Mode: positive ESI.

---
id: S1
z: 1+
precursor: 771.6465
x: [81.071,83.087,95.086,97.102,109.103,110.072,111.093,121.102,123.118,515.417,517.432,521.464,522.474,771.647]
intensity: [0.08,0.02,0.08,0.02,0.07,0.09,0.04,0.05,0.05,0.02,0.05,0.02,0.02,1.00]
Tentative composition C47H88NaO6+. Eluted at 6.0 min.

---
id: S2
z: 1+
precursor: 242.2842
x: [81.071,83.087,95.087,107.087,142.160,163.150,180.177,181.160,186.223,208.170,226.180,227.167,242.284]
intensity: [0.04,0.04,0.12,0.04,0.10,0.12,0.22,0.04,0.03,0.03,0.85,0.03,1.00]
Ion formula C16H36N+; adduct and structure open. A better scan would help confirm this. Eluted at 3.5 min.

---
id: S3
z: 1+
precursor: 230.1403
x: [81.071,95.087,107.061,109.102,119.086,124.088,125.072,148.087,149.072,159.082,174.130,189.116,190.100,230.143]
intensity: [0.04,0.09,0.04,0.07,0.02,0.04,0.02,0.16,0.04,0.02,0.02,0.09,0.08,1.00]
Low-mass fragments fit 148.087 C8H10N3+, 109.102 C8H13+. No confident formula. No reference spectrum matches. Eluted at 5.2 min.

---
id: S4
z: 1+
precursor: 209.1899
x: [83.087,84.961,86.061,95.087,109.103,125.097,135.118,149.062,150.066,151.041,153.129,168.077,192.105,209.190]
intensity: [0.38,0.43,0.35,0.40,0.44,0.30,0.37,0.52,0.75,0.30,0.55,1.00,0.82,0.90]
Ion formula C14H25O+; adduct and structure open. A better scan would help confirm this. Much of the strong signal is not assigned to this ion. Eluted at 4.7 min.

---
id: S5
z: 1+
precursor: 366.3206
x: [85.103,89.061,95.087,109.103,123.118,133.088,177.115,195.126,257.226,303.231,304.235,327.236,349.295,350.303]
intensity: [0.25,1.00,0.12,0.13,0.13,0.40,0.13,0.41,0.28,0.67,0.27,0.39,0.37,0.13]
Tentative composition C19H44NO5+. Another ion of the same compound would help confirm this. Much of the strong signal is not assigned to this ion. Eluted at 5.4 min.

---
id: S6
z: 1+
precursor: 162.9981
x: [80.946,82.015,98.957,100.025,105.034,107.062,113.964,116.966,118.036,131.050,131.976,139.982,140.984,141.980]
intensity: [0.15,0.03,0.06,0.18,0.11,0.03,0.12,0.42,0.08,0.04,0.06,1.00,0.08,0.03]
Likely inorganic or metal-containing ion. Eluted at 4.3 min.

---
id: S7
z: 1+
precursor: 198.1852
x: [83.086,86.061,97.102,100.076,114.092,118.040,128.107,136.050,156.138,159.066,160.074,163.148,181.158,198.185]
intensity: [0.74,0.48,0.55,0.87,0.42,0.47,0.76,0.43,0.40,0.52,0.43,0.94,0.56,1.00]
Likely formula C12H23NO ([M+H]+, ion C12H24NO+). Eluted at 5.8 min.
Peak formulas, by exact mass: 198.185: C12H24NO+ precursor; 181.158: C12H21O+; 163.148: C12H19+; 156.138: C9H18NO+; 128.107: C7H14NO+; 114.092: C6H12NO+; 100.076: C5H10NO+; 97.102: C7H13+; 86.061: C4H8NO+; 83.086: C6H11+

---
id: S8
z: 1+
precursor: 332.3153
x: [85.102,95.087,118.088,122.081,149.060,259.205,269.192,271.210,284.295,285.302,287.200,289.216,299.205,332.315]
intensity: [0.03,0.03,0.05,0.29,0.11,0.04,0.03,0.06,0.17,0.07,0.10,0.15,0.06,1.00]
Tentative composition C19H42NO3+. A better scan would help confirm this. Eluted at 5.1 min.
Peak formulas, by exact mass: 332.315: C19H42NO3+ precursor; 284.295: C18H38NO+; 122.081: C4H12NO3+; 118.088: C5H12NO2+; 95.087: C7H11+; 85.102: C6H13+

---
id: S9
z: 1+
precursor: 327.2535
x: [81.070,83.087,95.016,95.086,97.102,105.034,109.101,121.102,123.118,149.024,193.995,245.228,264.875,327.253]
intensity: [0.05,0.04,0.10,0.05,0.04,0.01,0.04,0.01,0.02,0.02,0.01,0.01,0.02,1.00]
Tentative composition C19H35O4+. Eluted at 5.4 min.
Peak formulas, by exact mass: 327.253: C19H35O4+ precursor; 245.228: C18H29+; 123.118: C9H15+; 121.102: C9H13+; 109.101: C8H13+; 105.034: C7H5O+; 97.102: C7H13+; 95.086: C7H11+; 83.087: C6H11+; 81.070: C6H9+

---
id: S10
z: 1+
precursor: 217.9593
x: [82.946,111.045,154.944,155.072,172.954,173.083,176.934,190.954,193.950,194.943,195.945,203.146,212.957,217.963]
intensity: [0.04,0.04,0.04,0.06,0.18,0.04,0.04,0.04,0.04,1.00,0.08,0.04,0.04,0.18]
Likely inorganic or metal-containing ion. Eluted at 2.4 min.

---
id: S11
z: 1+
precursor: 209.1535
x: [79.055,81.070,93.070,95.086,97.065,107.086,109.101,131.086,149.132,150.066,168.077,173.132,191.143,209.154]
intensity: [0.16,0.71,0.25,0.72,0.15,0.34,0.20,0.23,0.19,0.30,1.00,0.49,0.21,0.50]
Ion formula C13H21O2+; adduct and structure open. Eluted at 5.8 min.
Peak formulas, by exact mass: 209.154: C13H21O2+ precursor; 191.143: C13H19O+; 173.132: C13H17+; 149.132: C11H17+; 131.086: C10H11+; 109.101: C8H13+; 107.086: C8H11+; 97.065: C6H9O+; 95.086: C7H11+; 93.070: C7H9+; 81.070: C6H9+; 79.055: C6H7+

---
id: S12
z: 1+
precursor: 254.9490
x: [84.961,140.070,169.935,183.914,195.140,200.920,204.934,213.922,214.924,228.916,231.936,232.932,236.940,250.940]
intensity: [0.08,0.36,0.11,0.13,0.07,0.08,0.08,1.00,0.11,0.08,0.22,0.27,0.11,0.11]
Likely inorganic or metal-containing ion. Eluted at 0.7 min.

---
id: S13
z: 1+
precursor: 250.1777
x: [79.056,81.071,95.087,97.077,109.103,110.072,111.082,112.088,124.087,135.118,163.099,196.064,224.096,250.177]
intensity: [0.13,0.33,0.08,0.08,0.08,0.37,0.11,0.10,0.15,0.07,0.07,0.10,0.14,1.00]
Ion formula C13H25NNaO2+; adduct and structure open. Another ion of the same compound would help confirm this. Eluted at 5.8 min.

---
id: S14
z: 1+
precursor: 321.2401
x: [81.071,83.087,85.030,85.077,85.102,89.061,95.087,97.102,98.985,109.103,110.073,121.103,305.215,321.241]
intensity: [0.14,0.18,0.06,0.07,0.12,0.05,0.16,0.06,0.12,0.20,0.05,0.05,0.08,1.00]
Ion formula C18H34NaO3+; adduct and structure open. Another ion of the same compound would help confirm this. Eluted at 6.1 min.

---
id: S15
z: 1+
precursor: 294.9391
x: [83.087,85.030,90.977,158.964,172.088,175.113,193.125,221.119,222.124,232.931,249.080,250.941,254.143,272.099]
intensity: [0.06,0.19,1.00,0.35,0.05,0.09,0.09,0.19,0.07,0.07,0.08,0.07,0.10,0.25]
Likely inorganic or metal-containing ion. A better scan would help confirm this. Eluted at 4.8 min.

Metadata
Mass spectrometer: Orbitrap (Q-Exactive)
Study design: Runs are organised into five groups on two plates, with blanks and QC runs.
This injection: run type: blank
